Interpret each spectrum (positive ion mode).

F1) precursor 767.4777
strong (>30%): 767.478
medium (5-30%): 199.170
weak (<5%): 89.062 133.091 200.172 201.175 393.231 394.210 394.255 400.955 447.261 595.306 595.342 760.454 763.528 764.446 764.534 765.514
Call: Ion formula probably C36H72NaO15+. This scan alone may not settle the call. Retention time: 5.7 min.

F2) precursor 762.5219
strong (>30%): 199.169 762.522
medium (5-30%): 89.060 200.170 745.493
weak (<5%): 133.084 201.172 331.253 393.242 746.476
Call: [M+NH4]+ of C36H72O15, probably CCCCCCCCCC(=O)OCCOCCOCCOCCOCCOCCOCCOCCOCCOCCOCCOCCOCCO. (p = 0.70). Retention time: 5.7 min.
Peaks:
89.060 C4H9O2+ (*CCOCCO)
199.169 C12H23O2+ (*CCOC(=O)CCCCCCCCC)
745.493 C36H73O15+ loss of NH3
762.522 C36H76NO15+ precursor
Candidates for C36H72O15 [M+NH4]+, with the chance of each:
CCCCCCCCCC(=O)OCCOCCOCCOCCOCCOCCOCCOCCOCCOCCOCCOCCOCCO, p=70%
something else, p=30%

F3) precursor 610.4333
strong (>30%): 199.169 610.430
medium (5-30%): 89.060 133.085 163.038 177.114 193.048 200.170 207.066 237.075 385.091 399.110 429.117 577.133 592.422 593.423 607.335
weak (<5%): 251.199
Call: Precursor loses H2O to 592.422. By mass alone: 89.060 C4H9O2+. Tentative formulas, best first: C34H60NO8+ 0.49. Retention time: 5.7 min.

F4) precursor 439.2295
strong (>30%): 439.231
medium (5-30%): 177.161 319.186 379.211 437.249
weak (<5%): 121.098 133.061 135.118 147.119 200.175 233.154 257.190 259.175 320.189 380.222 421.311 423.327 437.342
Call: Ion formula probably C21H36NaO8+. Retention time: 5.8 min.

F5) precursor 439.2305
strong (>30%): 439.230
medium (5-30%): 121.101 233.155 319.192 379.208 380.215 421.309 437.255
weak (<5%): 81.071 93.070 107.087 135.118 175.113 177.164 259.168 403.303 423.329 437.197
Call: Ion formula probably C21H36NaO8+. This scan alone may not settle the call. Retention time: 5.8 min.

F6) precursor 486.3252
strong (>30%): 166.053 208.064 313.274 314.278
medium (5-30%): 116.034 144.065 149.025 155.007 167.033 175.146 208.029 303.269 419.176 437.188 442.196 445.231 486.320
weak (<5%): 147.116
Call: Ion formula probably C26H48NO5S+. (p = 0.63). Retention time: 5.8 min.
Peaks:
116.034 C4H6NO3+
144.065 C6H10NO3+
147.116 C11H15+
166.053 C5H12NO3S+
167.033 C8H7O4+
208.064 C7H14NO4S+
303.269 C18H39OS+ loss of C8H9NO4
313.274 C19H37O3+ loss of C7H11NO2S
486.320 C26H48NO5S+ precursor

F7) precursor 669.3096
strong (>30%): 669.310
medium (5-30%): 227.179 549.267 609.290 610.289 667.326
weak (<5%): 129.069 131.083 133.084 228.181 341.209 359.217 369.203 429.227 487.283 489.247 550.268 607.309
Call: Ion formula probably C31H50NaO14+. (p = 0.71). Retention time: 5.8 min.
Peaks:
129.069 C10H9+
227.179 C17H23+
359.217 C20H32NaO4+
369.203 C21H30NaO4+
489.247 C25H38NaO8+ loss of C6H12O6
607.309 C30H48NaO11+ loss of CH2O3
609.290 C31H45O12+ loss of H5NaO2
669.310 C31H50NaO14+ precursor

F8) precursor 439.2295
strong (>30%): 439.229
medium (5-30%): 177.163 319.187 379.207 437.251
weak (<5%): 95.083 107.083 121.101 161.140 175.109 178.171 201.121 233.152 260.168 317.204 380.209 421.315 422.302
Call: Ion formula probably C21H36NaO8+. (p = 0.81). Retention time: 5.8 min.
Peaks:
121.101 C9H13+
175.109 C10H16NaO+
177.163 C13H21+
233.152 C15H21O2+
319.187 C17H28NaO4+ loss of C4H8O4
379.207 C19H32NaO6+ loss of C2H4O2
439.229 C21H36NaO8+ precursor

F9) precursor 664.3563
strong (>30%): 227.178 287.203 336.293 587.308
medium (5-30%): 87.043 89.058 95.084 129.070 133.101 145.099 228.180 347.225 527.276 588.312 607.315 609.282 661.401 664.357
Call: Ion formula probably C31H54NO14+. Another ion of the same compound would help confirm this. (p = 0.67). Retention time: 5.8 min.
Peaks:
87.043 C4H7O2+
89.058 C4H9O2+
95.084 C7H11+
129.070 C10H9+
133.101 C10H13+
227.178 C17H23+
347.225 C24H29NO+•
587.308 C29H47O12+ loss of C2H7NO2
607.315 C28H49NO13+•
664.357 C31H54NO14+ precursor

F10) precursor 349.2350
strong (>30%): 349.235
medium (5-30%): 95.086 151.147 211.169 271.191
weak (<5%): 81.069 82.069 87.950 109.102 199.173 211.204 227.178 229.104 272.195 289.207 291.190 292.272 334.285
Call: Ion formula probably C19H34NaO4+. Another ion of the same compound would help confirm this. (p = 0.60). Retention time: 5.8 min.
Peaks:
81.069 C6H9+
95.086 C7H11+
109.102 C8H13+
151.147 C11H19+ loss of C8H15NaO4
211.169 C13H23O2+ loss of C6H11NaO2
211.204 C14H27O+ loss of C5H7NaO3
227.178 C17H23+ loss of C2H11NaO4
271.191 C15H27O4+ loss of C4H7Na
291.190 C16H28NaO3+ loss of C3H6O
349.235 C19H34NaO4+ precursor

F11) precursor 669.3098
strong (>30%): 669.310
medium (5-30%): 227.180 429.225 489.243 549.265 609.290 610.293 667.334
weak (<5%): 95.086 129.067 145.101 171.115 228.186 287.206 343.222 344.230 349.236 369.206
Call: Ion formula probably C31H50NaO14+. (p = 0.71). Retention time: 5.8 min.
Peaks:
95.086 C7H11+
145.101 C11H13+
343.222 C20H32NaO3+
344.230 C20H33NaO3+•
429.225 C23H34NaO6+
489.243 C25H38NaO8+ loss of C6H12O6
669.310 C31H50NaO14+ precursor

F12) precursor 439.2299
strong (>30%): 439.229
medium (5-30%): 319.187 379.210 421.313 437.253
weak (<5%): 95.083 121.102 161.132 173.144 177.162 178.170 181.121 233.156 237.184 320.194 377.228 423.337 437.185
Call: Ion formula probably C21H36NaO8+. (p = 0.80). Retention time: 5.8 min.
Peaks:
161.132 C12H17+
177.162 C13H21+
181.121 C11H17O2+
237.184 C15H25O2+
319.187 C17H28NaO4+ loss of C4H8O4
377.228 C20H34NaO5+ loss of CH2O3
439.229 C21H36NaO8+ precursor

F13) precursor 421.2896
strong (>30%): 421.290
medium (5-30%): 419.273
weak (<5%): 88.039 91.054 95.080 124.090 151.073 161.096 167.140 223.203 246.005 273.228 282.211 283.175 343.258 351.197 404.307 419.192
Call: By mass alone: 91.054 C7H7+, 88.039 C3H6NO2+. Retention time: 5.8 min.

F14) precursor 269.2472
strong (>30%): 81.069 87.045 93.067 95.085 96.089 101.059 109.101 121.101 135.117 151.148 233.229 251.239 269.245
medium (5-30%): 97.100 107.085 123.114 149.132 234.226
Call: Ion formula C17H33O2+; adduct and structure open. (p = 1.00). Retention time: 5.9 min.
Peaks:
81.069 C6H9+ loss of C11H24O2
95.085 C7H11+ loss of C10H22O2
101.059 C5H9O2+ loss of C12H24
107.085 C8H11+ loss of C9H22O2
109.101 C8H13+ loss of C9H20O2
121.101 C9H13+ loss of C8H20O2
135.117 C10H15+ loss of C7H18O2
151.148 C11H19+ loss of C6H14O2
269.245 C17H33O2+ precursor

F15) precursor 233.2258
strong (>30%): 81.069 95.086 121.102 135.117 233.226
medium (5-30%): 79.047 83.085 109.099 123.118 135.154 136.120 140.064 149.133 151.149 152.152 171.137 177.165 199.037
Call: Ion formula C17H29+; adduct and structure open. This scan alone may not settle the call. Retention time: 5.9 min.

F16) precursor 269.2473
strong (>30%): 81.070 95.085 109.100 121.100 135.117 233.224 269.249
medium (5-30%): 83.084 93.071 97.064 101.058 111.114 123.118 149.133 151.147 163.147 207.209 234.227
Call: By mass alone: 151.147 C11H19+, 95.085 C7H11+, 83.084 C6H11+, 81.070 C6H9+. Retention time: 5.9 min.

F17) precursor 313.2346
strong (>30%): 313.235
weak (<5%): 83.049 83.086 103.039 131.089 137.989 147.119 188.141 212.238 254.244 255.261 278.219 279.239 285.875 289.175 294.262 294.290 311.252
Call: Ion formula C16H34NaO4+; adduct and structure open. Another ion of the same compound would help confirm this. Retention time: 5.9 min.

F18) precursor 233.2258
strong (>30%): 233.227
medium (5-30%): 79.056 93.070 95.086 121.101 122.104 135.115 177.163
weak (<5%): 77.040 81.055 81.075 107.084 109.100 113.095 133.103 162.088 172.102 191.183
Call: Precursor loses C4H8 to 177.163. By mass alone: 121.101 C9H13+, 95.086 C7H11+, 93.070 C7H9+. Retention time: 5.9 min.

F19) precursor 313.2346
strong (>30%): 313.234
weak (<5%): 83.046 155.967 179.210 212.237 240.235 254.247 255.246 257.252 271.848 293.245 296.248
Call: Ion formula C16H34NaO4+; adduct and structure open. Another ion of the same compound would help confirm this. Retention time: 5.9 min.

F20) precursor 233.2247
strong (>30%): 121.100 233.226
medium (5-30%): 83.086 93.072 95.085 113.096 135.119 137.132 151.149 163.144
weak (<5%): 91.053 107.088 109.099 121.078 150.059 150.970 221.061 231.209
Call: Ion formula C17H29+; adduct and structure open. This scan alone may not settle the call. Retention time: 5.9 min.

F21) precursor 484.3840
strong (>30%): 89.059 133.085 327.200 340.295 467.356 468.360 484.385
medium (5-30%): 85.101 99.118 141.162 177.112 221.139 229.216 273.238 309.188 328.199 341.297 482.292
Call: [M+NH4]+ of C24H50O8; a weak lead is CCCCCCCCCCOCCOCCOCCOCCOCCOCCOCCO or something close to it. (p = 0.56). Retention time: 5.9 min.
Peaks:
85.101 C6H13+
89.059 C4H9O2+
133.085 C6H13O3+
177.112 C8H17O4+
221.139 C13H19NO2+•
229.216 C14H29O2+
327.200 C14H31O8+ loss of C10H23N
467.356 C24H51O8+ loss of NH3
484.385 C24H54NO8+ precursor
Candidates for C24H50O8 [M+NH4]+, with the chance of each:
CCCCCCCCCCOCCOCCOCCOCCOCCOCCOCCO, p=56%
CC(C)CCCCCCCOCCOCCOCCOCCOCCOCCOCCO, p=6%
something else, p=38%

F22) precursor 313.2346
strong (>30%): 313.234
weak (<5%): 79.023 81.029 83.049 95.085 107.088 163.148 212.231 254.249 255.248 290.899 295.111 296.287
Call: Ion formula C16H34NaO4+; adduct and structure open. Another ion of the same compound would help confirm this. Retention time: 5.9 min.

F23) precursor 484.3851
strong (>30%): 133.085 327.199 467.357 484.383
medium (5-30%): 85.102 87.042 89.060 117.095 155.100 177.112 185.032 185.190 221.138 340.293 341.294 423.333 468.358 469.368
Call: [M+NH4]+ of C24H50O8; a weak lead is CCCCCCCCCCOCCOCCOCCOCCOCCOCCOCCO or something close to it. Class: Organooxygen compounds. (p = 0.55). Retention time: 6.0 min.
Peaks:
85.102 C6H13+
133.085 C6H13O3+
177.112 C8H17O4+
185.190 C12H25O+
221.138 C10H21O5+
327.199 C14H31O8+ loss of C10H23N
467.357 C24H51O8+ loss of NH3
484.383 C24H54NO8+ precursor
Candidates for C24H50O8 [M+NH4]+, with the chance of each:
CCCCCCCCCCOCCOCCOCCOCCOCCOCCOCCO, p=55%
CC(C)CCCCCCCOCCOCCOCCOCCOCCOCCOCCO, p=6%
something else, p=39%

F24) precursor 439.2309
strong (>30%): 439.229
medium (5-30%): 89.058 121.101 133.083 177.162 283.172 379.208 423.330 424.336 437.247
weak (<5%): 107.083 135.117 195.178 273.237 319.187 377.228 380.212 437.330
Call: Likely formula C21H36O8 ([M+Na]+, ion C21H36NaO8+). Retention time: 6.0 min.

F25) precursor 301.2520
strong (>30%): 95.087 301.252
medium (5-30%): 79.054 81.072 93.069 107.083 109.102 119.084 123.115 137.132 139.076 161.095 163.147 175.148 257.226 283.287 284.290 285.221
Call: Ion formula C21H33O+; adduct and structure open. Retention time: 6.0 min.

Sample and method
Organism: Homo sapiens
Instrument: maXis
Study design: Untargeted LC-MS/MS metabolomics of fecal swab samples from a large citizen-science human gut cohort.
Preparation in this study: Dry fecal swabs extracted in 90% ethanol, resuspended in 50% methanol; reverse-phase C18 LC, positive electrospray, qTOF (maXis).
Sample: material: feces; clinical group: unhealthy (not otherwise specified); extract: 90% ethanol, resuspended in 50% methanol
Title: AmericanGut3K dataset
